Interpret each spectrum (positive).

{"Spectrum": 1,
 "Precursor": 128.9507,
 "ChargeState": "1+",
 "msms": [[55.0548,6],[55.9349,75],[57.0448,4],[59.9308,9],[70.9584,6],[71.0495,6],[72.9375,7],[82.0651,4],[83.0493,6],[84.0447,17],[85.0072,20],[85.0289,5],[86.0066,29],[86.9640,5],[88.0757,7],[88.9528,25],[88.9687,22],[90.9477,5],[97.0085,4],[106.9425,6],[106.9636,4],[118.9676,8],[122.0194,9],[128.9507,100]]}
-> Likely inorganic or metal-containing ion. RT 317 s.

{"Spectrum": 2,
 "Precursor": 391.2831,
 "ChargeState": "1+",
 "msms": [[81.0698,15,"C6H9+"],[85.0284,100,"C4H5O2+"],[95.0857,18,"C7H11+"],[100.0223,13],[119.0849,16,"C9H11+"],[292.8414,15]]}
-> Tentative composition C24H39O4+. RT 317 s.
Candidates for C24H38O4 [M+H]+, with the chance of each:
  C=C(CO)C(=O)OCCCC(CCCO)c1ccc(CCCCC)c(CC)c1 (11%)
  not listed (89%)

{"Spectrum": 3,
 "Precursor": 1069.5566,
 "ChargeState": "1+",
 "msms": [[71.0494,29,"C4H7O+"],[85.0285,96,"C4H5O2+"],[95.0854,39,"C7H11+"],[101.0233,19,"C4H5O3+"],[107.0854,20,"C8H11+"],[109.1011,33,"C8H13+"],[119.0854,14,"C9H11+"],[121.1011,19,"C9H13+"],[123.1167,14,"C9H15+"],[127.0388,59,"C6H7O3+"],[129.0545,24,"C6H9O3+"],[133.1010,15,"C10H13+"],[135.1167,18,"C10H15+"],[141.0181,45,"C6H5O4+"],[145.0494,93,"C6H9O4+"],[147.1166,18,"C11H15+"],[149.1324,19,"C11H17+"],[161.1324,19,"C12H17+"],[163.1481,15,"C12H19+"],[175.1480,19,"C13H19+"],[177.1636,26,"C13H21+"],[189.1636,23,"C14H21+"],[201.1636,35,"C15H21+"],[203.1794,34,"C15H23+"],[215.1795,14,"C16H23+"],[217.1949,31,"C16H25+"],[405.3512,26,"C30H45+"],[423.3618,100,"C30H47O+"]]}
-> [M+H]+ of C54H84O21; probably Soyasaponin bg, CC1=C(O)C(=O)CC(OC2CC(C)(C)CC3C4=CCC5C6(C)CCC(OC7OC(C(=O)O)C(O)C(O)C7OC7OC(CO)C(O)C(O)C7OC7OC(C)C(O)C(O)C7O)C(C)(CO)C6CCC5(C)C4(C)CCC23C)O1 or a near isomer. RT 319 s.
Candidates, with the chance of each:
  Soyasaponin bg, CC1=C(O)C(=O)CC(OC2CC(C)(C)CC3C4=CCC5C6(C)CCC(OC7OC(C(=O)O)C(O)C(O)C7OC7OC(CO)C(O)C(O)C7OC7OC(C)C(O)C(O)C7O)C(C)(CO)C6CCC5(C)C4(C)CCC23C)O1 as [M+H]+ (21%)
  Primulic acid, CC1OC(OC2C(OC3CCC4(C)C(CCC5(C)C4CC=C4C6CC(C)(C)CCC6(CO)C(O)CC45C)C3(C)C)OC(C(=O)O)C(OC3OC(COC4OC(CO)C(O)C(O)C4O)C(O)C(O)C3O)C2O)C(O)C(O)C1O as [M+H-2H2O]+ (3%)
  not listed (76%)

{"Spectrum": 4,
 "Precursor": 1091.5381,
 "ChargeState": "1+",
 "msms": [[71.0496,4],[80.9286,3],[85.0285,13,"C4H5O2+"],[95.0854,4],[107.0853,7,"C8H11+"],[119.0103,63,"C5H4NaO2+"],[127.0391,8,"C6H7O3+"],[137.0208,19,"C5H6NaO3+"],[169.0466,5,"C6H10NaO4+"],[181.0105,7,"C6H6NaO5+"],[185.0419,44,"C6H10NaO5+"],[203.0514,5],[269.0643,6,"C12H13O7+"],[281.0637,6,"C11H14NaO7+"],[297.3106,3],[299.0727,28,"C11H16NaO8+"],[331.0997,100,"C12H20NaO9+"],[332.1038,5],[334.0638,4],[349.1102,4,"C12H22NaO10+"],[360.8112,4],[391.1152,4,"C21H20NaO6+"],[392.2998,4],[415.1218,17],[427.1211,18,"C17H24NaO11+"],[445.1304,42,"C17H26NaO12+"],[489.1190,4],[507.1304,43]]}
-> [M+Na]+ of C54H84O21; probably Soyasaponin bg, CC1=C(O)C(=O)CC(OC2CC(C)(C)CC3C4=CCC5C6(C)CCC(OC7OC(C(=O)O)C(O)C(O)C7OC7OC(CO)C(O)C(O)C7OC7OC(C)C(O)C(O)C7O)C(C)(CO)C6CCC5(C)C4(C)CCC23C)O1 or a near isomer. RT 319 s.
Candidates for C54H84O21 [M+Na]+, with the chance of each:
  Soyasaponin bg, CC1=C(O)C(=O)CC(OC2CC(C)(C)CC3C4=CCC5C6(C)CCC(OC7OC(C(=O)O)C(O)C(O)C7OC7OC(CO)C(O)C(O)C7OC7OC(C)C(O)C(O)C7O)C(C)(CO)C6CCC5(C)C4(C)CCC23C)O1 (46%)
  not listed (54%)

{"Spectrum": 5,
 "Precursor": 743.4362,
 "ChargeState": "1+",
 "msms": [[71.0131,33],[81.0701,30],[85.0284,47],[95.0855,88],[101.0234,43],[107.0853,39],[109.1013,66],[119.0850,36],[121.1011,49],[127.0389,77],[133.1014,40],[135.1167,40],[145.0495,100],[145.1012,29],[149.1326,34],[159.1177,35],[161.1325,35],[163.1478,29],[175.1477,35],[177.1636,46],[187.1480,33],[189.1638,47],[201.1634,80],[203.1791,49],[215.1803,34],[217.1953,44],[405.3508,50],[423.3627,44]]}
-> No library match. Candidate ion formulas, none certain: C42H63O11+ (96% of fragment height). If right, neutral C42H62O11, [M+H]+. Under C42H63O11+: fragments: 423.3627 C30H47O+, 405.3508 C30H45+, 217.1953 C16H25+, 203.1791 C15H23+, 201.1634 C15H21+, 189.1638 C14H21+, 187.1480 C14H19+, 177.1636 C13H21+, 175.1477 C13H19+, 163.1478 C12H19+, 161.1325 C12H17+, 159.1177 C12H15+, 149.1326 C11H17+, 145.1012 C11H13+, 145.0495 C6H9O4+, 135.1167 C10H15+, 133.1014 C10H13+, 127.0389 C6H7O3+, 121.1011 C9H13+, 119.0850 C9H11+, 109.1013 C8H13+, 107.0853 C8H11+, 101.0234 C4H5O3+, 95.0855 C7H11+, 85.0284 C4H5O2+, 81.0701 C6H9+, 71.0131 C3H3O2+. RT 320 s.

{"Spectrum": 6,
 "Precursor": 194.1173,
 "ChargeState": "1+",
 "msms": [[58.0656,21,"C3H8N+"],[70.9421,3],[71.9521,10],[93.0699,2],[95.0853,2],[107.0488,6,"C7H7O+ loss of C4H9NO"],[111.9683,15],[112.9665,4],[112.9782,3],[129.9786,6],[130.9665,2],[130.9888,5],[133.1010,2],[135.0440,70,"C8H7O2+ loss of C3H9N"],[135.1168,5,"C10H15+ loss of CHNO2"],[136.0474,2],[148.9771,2],[194.1175,100,"C11H16NO2+ precursor"]]}
-> Tentatively (4-carboxyphenyl)methyl-trimethylazanium, C[N+](C)(C)Cc1ccc(C(=O)O)cc1 (C11H16NO2, [M]+). RT 322 s.
Candidates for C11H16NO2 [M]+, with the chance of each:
  (4-carboxyphenyl)methyl-trimethylazanium, C[N+](C)(C)Cc1ccc(C(=O)O)cc1 (51%)
  not listed (49%)

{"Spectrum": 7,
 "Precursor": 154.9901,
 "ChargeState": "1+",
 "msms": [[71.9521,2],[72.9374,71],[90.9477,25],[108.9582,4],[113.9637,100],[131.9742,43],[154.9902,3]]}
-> Likely inorganic or metal-containing ion. RT 323 s.

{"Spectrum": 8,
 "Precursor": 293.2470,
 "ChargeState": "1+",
 "msms": [[55.0548,6,"C4H7+"],[67.0546,68,"C5H7+"],[69.0702,10,"C5H9+"],[79.0543,8,"C6H7+"],[81.0700,100,"C6H9+"],[83.0856,7,"C6H11+"],[93.0699,15,"C7H9+"],[95.0855,90,"C7H11+"],[107.0855,11,"C8H11+"],[109.1012,45,"C8H13+"],[121.1011,16,"C9H13+"],[123.1167,28,"C9H15+"],[131.0854,9,"C10H11+"],[133.1010,7,"C10H13+"],[135.1167,12,"C10H15+"],[137.1324,14,"C10H17+"],[145.1011,7,"C11H13+"],[147.1169,6,"C11H15+"],[149.1326,8,"C11H17+"],[151.1116,11,"C10H15O+"],[151.1479,6,"C11H19+"],[159.1169,8,"C12H15+"],[163.1114,7,"C11H15O+"],[173.1324,10],[177.1273,7,"C12H17O+"],[243.2105,9,"C18H27+ loss of CH6O2"],[261.2206,10,"C18H29O+ loss of CH4O"],[293.2473,19,"C19H33O2+ precursor"]]}
-> Tentatively the lipid FA 18:3 methyl ester (C19H32O2, [M+H]+). RT 324 s.

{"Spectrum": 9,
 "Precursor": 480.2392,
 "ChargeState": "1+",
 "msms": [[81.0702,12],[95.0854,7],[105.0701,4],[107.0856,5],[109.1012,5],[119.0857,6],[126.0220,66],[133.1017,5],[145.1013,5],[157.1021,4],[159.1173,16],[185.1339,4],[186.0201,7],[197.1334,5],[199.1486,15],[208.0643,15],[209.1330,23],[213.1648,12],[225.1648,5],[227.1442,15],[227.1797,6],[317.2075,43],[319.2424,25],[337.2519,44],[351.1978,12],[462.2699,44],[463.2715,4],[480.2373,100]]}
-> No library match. No confident formula. Mass differences fit C5H7NO3 to 351.1978. Low-mass fragments fit 159.1173 C12H15+, 145.1013 C11H13+, 133.1017 C10H13+, 119.0857 C9H11+, 109.1012 C8H13+, 107.0856 C8H11+, 105.0701 C8H9+, 95.0854 C7H11+, 81.0702 C6H9+. RT 324 s.

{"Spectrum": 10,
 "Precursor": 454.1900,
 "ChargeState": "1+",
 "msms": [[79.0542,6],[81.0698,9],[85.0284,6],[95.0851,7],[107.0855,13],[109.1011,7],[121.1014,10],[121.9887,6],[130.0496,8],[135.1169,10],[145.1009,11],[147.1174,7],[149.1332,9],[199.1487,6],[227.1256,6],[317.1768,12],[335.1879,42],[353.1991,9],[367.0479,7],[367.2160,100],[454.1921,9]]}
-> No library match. No confident formula. Low-mass fragments fit 147.1174 C11H15+, 145.1009 C11H13+, 135.1169 C10H15+, 130.0496 C5H8NO3+, 121.1014 C9H13+, 109.1011 C8H13+, 107.0855 C8H11+, 95.0851 C7H11+, 85.0284 C4H5O2+, 81.0698 C6H9+, 79.0542 C6H7+. RT 327 s.

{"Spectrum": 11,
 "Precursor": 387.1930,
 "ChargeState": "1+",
 "msms": [[55.0547,3],[57.0703,9,"C4H9+"],[70.0654,4,"C4H8N+"],[71.0494,9,"C4H7O+"],[83.0492,18,"C5H7O+"],[101.0597,8,"C5H9O2+"],[115.0865,13,"C5H11N2O+"],[175.0154,73],[227.0470,5],[231.0775,8],[275.0674,16],[331.1301,100,"C17H19N2O5+ loss of C4H8"],[332.1346,8],[387.1935,8,"C21H27N2O5+ precursor"]]}
-> Tentative composition C21H27N2O5+. RT 328 s.

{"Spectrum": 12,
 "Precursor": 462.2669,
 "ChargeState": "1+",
 "msms": [[81.0700,15,"C6H9+"],[93.0698,11,"C7H9+"],[95.0856,14,"C7H11+"],[105.0698,11,"C8H9+"],[107.0854,17,"C8H11+"],[109.1011,10,"C8H13+"],[119.0856,30,"C9H11+"],[120.0889,12],[126.0218,100,"C2H8NO3S+"],[133.1010,12,"C10H13+"],[135.0802,12,"C9H11O+"],[145.1012,13,"C11H13+"],[147.1170,12,"C11H15+"],[157.1012,13,"C12H13+"],[159.1170,19,"C12H15+"],[171.1169,10,"C13H15+"],[185.1322,16,"C14H17+"],[199.1480,23,"C15H19+"],[208.0637,29,"C7H14NO4S+"],[209.1325,41,"C16H17+"],[211.1484,14,"C16H19+"],[213.1634,19,"C16H21+"],[225.1643,10,"C17H21+"],[227.1429,38,"C16H19O+"],[227.1797,14,"C17H23+"],[319.2414,56,"C24H31+"],[337.2521,79,"C24H33O+"],[462.2668,72,"C26H40NO4S+ precursor"]]}
-> Tentative composition C26H40NO4S+. RT 332 s.

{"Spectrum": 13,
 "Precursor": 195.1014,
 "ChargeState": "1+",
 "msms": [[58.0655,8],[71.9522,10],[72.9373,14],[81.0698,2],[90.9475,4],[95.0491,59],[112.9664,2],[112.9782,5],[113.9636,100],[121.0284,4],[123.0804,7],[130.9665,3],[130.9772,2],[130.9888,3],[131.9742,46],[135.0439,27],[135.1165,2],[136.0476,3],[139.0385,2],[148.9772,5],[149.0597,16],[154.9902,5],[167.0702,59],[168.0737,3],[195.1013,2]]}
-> Ion C11H15O3+, likely [M+H]+ of C11H14O3; structure open. RT 333 s.

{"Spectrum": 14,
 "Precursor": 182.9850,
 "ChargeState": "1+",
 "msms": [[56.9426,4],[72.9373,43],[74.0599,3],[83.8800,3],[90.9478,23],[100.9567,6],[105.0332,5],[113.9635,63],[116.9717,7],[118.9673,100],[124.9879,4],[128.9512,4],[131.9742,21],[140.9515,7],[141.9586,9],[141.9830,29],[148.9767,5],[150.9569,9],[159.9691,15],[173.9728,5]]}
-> Likely inorganic or metal-containing ion. RT 334 s.

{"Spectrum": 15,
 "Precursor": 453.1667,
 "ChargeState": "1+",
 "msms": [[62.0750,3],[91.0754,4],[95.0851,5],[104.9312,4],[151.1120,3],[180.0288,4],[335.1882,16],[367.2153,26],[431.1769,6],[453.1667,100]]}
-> Tentative composition C24H30KO6+. This scan alone may not settle the call. RT 334 s.

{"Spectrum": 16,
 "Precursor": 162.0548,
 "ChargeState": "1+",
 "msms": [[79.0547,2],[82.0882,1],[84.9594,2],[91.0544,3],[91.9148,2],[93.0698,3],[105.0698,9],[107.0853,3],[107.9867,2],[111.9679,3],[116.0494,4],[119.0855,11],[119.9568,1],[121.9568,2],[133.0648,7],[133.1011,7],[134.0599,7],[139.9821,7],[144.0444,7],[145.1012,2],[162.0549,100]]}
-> Ion C9H8NO2+, likely [M+H]+ of C9H7NO2; structure open. RT 335 s.

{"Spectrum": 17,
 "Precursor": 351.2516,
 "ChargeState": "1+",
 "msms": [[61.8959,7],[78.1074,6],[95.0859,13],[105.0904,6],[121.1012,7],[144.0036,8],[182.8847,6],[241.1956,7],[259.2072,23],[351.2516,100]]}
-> Tentative composition C21H35O4+. This scan alone may not settle the call. RT 338 s.

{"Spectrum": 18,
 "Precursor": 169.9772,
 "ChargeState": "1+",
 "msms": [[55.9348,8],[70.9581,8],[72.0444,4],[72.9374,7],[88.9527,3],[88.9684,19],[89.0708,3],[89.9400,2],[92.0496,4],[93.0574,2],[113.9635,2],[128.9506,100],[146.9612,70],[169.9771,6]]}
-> Likely inorganic or metal-containing ion. RT 338 s.

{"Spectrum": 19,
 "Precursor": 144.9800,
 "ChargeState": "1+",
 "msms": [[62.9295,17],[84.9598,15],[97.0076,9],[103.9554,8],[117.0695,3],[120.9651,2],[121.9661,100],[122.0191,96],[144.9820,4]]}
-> Likely inorganic or metal-containing ion. RT 338 s.

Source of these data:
Organism: Mus musculus
MS platform: Q Exactive
Extract: methanol-water (1:1)
Latitude and longitude as deposited: 42.06 N, 87.67 W
Sleep: ad libitum
Material: stool
Treatment: MV
Time: surgery
Strain: C57BL/6N
Method: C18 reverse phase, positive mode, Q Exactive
Data set: ONR Primary - Stool
Tags: sleep, GNPS, ONR, Stool, Metabolomics
MassIVE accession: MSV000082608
